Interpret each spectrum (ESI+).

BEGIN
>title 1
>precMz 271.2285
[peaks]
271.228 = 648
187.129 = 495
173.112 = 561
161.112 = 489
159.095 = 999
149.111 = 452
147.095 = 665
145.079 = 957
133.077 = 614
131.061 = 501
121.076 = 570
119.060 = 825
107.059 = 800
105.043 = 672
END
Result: No confident match or formula. RT = 7.6 min

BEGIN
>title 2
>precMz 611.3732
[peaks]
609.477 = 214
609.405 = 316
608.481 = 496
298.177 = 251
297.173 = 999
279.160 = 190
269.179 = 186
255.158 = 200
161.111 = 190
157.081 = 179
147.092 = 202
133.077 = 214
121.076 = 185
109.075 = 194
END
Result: Unassigned. RT = 7.8 min

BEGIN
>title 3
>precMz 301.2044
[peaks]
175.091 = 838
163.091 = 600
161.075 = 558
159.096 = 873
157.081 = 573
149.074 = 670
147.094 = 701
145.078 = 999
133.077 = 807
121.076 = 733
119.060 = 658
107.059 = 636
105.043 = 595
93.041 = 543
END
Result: Unassigned. RT = 7.9 min

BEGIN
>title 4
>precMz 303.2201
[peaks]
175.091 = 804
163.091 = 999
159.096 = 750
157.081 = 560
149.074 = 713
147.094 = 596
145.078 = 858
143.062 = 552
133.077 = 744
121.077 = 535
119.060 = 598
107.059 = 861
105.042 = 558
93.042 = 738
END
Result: Unassigned. RT = 8.0 min

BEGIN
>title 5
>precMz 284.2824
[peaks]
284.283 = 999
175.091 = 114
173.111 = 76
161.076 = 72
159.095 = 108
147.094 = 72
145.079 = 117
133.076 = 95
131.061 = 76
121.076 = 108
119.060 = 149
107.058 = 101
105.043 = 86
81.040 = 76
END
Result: No confident match or formula. RT = 8.0 min

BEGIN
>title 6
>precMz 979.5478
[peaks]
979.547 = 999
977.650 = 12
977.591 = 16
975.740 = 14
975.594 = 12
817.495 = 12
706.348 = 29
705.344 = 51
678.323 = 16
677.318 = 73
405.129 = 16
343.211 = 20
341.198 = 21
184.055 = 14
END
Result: Mass differences fit C6H10O5 to 817.495. RT = 8.1 min

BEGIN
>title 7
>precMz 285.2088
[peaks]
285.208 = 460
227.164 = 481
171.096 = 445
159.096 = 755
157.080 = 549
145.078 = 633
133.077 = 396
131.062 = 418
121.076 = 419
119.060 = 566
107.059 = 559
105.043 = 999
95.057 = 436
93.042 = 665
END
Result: By mass alone: 119.060 C7H7N2+. RT = 8.1 min

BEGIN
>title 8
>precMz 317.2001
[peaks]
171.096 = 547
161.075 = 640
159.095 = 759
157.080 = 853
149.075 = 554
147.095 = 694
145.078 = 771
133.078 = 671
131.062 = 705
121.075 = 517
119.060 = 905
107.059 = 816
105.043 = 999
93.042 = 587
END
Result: No annotation. RT = 8.1 min

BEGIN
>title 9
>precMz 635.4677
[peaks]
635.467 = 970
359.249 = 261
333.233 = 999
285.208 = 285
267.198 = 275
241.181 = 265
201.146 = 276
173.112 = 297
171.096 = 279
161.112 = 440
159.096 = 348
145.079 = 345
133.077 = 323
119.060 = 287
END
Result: By mass alone: 119.060 C7H7N2+. RT = 8.2 min

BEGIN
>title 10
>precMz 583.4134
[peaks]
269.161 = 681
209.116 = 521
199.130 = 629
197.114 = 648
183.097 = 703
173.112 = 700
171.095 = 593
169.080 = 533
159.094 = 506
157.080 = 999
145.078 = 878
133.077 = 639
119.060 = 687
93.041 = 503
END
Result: Not annotated. RT = 8.3 min

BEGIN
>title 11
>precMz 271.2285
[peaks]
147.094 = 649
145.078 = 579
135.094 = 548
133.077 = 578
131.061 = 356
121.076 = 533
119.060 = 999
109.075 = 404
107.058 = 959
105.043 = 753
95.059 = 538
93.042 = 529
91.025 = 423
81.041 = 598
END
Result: Unassigned. RT = 8.4 min

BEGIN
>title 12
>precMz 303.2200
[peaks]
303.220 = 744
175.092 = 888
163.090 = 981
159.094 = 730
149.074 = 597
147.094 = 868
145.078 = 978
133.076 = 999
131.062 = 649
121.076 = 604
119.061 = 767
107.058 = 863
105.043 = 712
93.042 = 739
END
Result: By mass alone: 119.061 C7H7N2+. RT = 8.4 min

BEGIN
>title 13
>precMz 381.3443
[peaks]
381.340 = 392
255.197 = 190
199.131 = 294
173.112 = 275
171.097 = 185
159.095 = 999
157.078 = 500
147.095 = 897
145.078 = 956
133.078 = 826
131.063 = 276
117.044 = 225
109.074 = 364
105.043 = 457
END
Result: By mass alone: 117.044 C7H5N2+. RT = 8.4 min

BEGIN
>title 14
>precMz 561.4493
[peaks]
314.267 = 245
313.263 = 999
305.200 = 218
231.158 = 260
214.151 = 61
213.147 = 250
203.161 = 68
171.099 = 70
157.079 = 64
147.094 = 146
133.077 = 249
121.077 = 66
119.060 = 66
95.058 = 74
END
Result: No annotation. RT = 8.5 min

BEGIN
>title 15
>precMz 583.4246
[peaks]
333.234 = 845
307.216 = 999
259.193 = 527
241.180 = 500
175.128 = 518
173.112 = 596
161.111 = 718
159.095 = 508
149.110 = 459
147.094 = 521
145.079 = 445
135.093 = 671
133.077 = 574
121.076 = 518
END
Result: Unassigned. RT = 8.5 min

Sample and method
Sample origin: Sarcophyton glaucum
MS platform: maXis
Method: C18 reverse phase, ESI positive, maXis
Material: soft coral, dried
Setting: marine, 5-30 m depth
Extract: dichloromethane-methanol (1:1)
Data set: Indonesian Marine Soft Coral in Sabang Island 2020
Tags: Diterpenoid, Cembrane, Sabang Island
Accession: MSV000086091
